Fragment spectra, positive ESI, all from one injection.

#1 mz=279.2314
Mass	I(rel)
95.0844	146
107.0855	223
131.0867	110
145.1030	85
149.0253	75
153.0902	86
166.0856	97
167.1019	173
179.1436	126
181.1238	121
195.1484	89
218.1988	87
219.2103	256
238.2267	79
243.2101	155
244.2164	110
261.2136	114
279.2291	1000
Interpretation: Neutral losses: 2 H2O to 243.2101, C2H4O2 to 219.2103. Ion formula C18H31O2+; adduct and structure open. tR 435 s.

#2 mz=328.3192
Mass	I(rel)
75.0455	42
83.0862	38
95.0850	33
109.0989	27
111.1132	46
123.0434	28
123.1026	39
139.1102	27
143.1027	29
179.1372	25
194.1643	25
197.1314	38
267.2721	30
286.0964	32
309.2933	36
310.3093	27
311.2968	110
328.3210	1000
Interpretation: Neutral losses: H2O to 310.3093. Ion formula C20H42NO2+; adduct and structure open. tR 448 s.

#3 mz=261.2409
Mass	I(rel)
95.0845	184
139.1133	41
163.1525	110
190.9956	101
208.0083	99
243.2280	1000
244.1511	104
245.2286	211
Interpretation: Ion formula probably C15H33O3+. A better scan would help confirm this. tR 440 s.

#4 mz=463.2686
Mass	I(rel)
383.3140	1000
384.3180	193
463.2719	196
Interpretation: Neutral losses: SO3 to 383.3140. [M+Na]+ of C21H44O7S; probably 2-[2-(2-pentadecoxyethoxy)ethoxy]ethyl hydrogen sulfate, CCCCCCCCCCCCCCCOCCOCCOCCOS(=O)(=O)O or a near isomer. Class: Organic sulfuric acids and derivatives. tR 431 s.
Possible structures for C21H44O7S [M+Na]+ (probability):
2-[2-(2-pentadecoxyethoxy)ethoxy]ethyl hydrogen sulfate, CCCCCCCCCCCCCCCOCCOCCOCCOS(=O)(=O)O: 0.71
other: 0.29

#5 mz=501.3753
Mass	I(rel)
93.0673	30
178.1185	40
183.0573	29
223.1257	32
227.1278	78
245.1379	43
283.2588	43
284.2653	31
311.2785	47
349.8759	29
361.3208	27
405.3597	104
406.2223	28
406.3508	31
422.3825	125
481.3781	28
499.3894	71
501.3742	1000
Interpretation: Ion formula probably C26H54NaO7+. Another ion of the same compound would help confirm this. tR 444 s.

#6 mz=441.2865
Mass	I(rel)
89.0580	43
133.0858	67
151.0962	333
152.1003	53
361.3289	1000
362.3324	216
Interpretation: Neutral losses: SO3 to 361.3289. Tentatively 2-[2-(2-pentadecoxyethoxy)ethoxy]ethyl hydrogen sulfate, CCCCCCCCCCCCCCCOCCOCCOCCOS(=O)(=O)O or a related isomer (C21H44O7S, [M+H]+). A better scan would help confirm this. tR 431 s.
Possible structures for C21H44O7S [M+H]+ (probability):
2-[2-(2-pentadecoxyethoxy)ethoxy]ethyl hydrogen sulfate, CCCCCCCCCCCCCCCOCCOCCOCCOS(=O)(=O)O: 0.64
other: 0.36

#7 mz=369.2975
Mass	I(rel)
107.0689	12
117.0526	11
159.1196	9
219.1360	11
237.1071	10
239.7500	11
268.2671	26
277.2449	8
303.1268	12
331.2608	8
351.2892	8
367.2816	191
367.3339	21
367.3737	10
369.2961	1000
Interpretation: Ion formula probably C22H41O4+. A better scan would help confirm this. tR 445 s.

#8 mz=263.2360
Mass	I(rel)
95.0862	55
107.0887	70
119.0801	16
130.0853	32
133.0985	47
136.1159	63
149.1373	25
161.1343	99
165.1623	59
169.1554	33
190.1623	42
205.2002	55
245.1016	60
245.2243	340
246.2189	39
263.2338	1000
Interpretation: Neutral losses: H2O to 245.2243. Fragments with one fitting formula: 95.0862 C7H11+. Formula candidates: C18H31O+, score 0.83. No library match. tR 450 s.

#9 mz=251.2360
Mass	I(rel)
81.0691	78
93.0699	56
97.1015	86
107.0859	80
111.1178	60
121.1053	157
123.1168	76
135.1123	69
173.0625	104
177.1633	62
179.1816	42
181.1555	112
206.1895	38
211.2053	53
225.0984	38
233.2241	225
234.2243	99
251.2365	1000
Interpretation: Ion formula C17H31O+; adduct and structure open. tR 448 s.

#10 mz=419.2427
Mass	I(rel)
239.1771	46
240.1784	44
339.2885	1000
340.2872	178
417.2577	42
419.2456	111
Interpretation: Neutral losses: SO3 to 339.2885. Likely formula C19H40O6S ([M+Na]+, ion C19H40NaO6S+). A better scan would help confirm this. tR 426 s.
Possible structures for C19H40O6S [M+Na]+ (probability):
2-(2-pentadecoxyethoxy)ethyl hydrogen sulfate, CCCCCCCCCCCCCCCOCCOCCOS(=O)(=O)O: 0.18
1,3-bis(2-ethylhexoxy)propan-2-yl hydrogen sulfate, CCCCC(CC)COCC(COCC(CC)CCCC)OS(=O)(=O)O: 0.06
[(2R)-3-hexadecoxy-2-hydroxypropyl] hydrogen sulfate, CCCCCCCCCCCCCCCCOCC(O)COS(=O)(=O)O: 0.05
1,3-bis(6-methylheptoxy)propan-2-yl hydrogen sulfate, CC(C)CCCCCOCC(COCCCCCC(C)C)OS(=O)(=O)O: 0.05
other: 0.66

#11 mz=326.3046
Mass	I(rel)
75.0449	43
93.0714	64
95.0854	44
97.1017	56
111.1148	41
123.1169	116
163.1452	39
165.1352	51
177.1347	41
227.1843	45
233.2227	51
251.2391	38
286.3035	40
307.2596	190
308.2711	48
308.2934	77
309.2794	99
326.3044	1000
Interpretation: Neutral losses: NH3 to 309.2794, H2O to 308.2934. Ion formula C20H40NO2+; adduct and structure open. tR 420 s.

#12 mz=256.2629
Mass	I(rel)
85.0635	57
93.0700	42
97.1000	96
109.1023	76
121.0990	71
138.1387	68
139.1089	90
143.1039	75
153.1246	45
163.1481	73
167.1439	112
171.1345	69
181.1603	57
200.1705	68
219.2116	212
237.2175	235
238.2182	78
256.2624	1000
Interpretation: Ion formula probably C16H34NO+. tR 427 s.

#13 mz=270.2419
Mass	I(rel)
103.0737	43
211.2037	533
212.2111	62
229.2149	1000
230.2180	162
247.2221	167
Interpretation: Ion formula probably C16H32NO2+. tR 422 s.

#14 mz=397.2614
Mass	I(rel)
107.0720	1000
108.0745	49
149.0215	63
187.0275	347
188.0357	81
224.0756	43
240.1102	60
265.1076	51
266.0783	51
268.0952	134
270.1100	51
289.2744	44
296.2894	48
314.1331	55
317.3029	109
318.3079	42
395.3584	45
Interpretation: Neutral losses: SO3 to 317.3029. Ion formula probably C19H41O6S+. A better scan would help confirm this. Some main peaks are unassigned, so the spectrum may be mixed. tR 427 s.

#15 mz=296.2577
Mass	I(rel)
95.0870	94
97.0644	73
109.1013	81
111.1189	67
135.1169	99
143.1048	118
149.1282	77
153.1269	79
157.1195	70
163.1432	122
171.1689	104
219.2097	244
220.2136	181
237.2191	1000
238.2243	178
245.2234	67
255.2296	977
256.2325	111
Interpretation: Ion formula probably C18H34NO2+. A better scan would help confirm this. tR 431 s.

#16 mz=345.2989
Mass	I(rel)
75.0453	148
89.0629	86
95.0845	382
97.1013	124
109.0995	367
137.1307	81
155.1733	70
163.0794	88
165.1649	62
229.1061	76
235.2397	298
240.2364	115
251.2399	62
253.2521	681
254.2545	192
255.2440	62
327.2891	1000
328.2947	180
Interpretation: Neutral losses: H2O to 327.2891. Probably MG 17:0, C20H40O4, as [M+H]+. tR 442 s.

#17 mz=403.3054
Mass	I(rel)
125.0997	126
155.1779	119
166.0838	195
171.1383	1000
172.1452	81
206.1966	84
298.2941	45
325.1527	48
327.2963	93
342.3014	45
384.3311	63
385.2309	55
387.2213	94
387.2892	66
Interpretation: Tentatively Triethylene glycol bis(2-ethylhexanoate), CCCCC(CC)C(=O)OCCOCCOCCOC(=O)C(CC)CCCC or a related isomer (C22H42O6, [M+H]+). tR 448 s.
Possible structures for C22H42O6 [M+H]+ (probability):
Triethylene glycol bis(2-ethylhexanoate), CCCCC(CC)C(=O)OCCOCCOCCOC(=O)C(CC)CCCC: 0.18
other: 0.82

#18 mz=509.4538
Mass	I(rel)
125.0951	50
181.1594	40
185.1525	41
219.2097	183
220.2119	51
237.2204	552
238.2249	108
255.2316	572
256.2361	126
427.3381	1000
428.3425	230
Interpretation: Ion formula C32H61O4+; adduct and structure open. Some main peaks are unassigned, so the spectrum may be mixed. tR 431 s.

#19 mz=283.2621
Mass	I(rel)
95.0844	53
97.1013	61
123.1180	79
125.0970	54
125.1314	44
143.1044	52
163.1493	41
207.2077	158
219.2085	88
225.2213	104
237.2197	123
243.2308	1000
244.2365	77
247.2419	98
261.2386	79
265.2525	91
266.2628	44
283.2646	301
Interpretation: Neutral losses: C2H6O to 237.2197. Ion formula C18H35O2+; adduct and structure open. Class: Fatty Acyls. tR 434 s.

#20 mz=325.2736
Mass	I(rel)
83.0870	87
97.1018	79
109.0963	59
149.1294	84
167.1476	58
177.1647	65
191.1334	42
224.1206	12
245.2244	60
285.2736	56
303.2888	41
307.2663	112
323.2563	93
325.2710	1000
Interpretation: Likely formula C20H36O3 ([M+H]+, ion C20H37O3+). tR 424 s.

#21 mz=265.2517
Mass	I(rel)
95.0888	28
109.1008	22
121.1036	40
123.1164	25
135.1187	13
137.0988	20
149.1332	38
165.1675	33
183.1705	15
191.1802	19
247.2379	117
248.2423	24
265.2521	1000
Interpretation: Ion formula C18H33O+; adduct and structure open. A better scan would help confirm this. tR 443 s.

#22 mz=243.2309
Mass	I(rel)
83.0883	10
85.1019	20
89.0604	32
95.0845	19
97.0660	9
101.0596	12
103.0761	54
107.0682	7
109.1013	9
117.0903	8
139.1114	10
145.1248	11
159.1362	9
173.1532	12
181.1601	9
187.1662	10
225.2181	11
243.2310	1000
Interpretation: Likely formula C15H30O2 ([M+H]+, ion C15H31O2+). Class: Fatty Acyls. tR 439 s.
Possible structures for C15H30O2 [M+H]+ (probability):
Pentadecanoic acid, CCCCCCCCCCCCCCC(=O)O: 0.21
Methyl tetradecanoate, CCCCCCCCCCCCCC(=O)OC: 0.06
other: 0.73

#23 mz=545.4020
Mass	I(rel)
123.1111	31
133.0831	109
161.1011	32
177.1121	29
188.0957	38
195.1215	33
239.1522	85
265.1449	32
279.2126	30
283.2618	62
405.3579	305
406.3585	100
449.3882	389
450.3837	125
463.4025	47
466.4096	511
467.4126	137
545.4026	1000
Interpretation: Ion formula probably C28H58NaO8+. Another ion of the same compound would help confirm this. tR 443 s.

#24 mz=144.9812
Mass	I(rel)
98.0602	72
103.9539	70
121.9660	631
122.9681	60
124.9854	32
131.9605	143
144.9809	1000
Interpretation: Likely inorganic or metal-containing ion. tR 427 s.

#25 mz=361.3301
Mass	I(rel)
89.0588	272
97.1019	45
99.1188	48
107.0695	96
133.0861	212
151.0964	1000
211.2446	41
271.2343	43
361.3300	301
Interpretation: Tentatively 2-[2-(2-pentadecoxyethoxy)ethoxy]ethanol, CCCCCCCCCCCCCCCOCCOCCOCCO or a related isomer (C21H44O4, [M+H]+). Class: Organooxygen compounds. tR 434 s.
Possible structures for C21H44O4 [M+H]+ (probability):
2-[2-(2-pentadecoxyethoxy)ethoxy]ethanol, CCCCCCCCCCCCCCCOCCOCCOCCO: 0.66
other: 0.34

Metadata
Source: Homo sapiens
Instrument: maXis
Preparation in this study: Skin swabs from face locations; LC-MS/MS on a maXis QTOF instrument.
Time: day 14, 4 hours after use
Material: facial skin swab
Treatment: Colgate facial cleanser
Project: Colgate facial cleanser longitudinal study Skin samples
Tags: Facial cleanser, skin, temporal
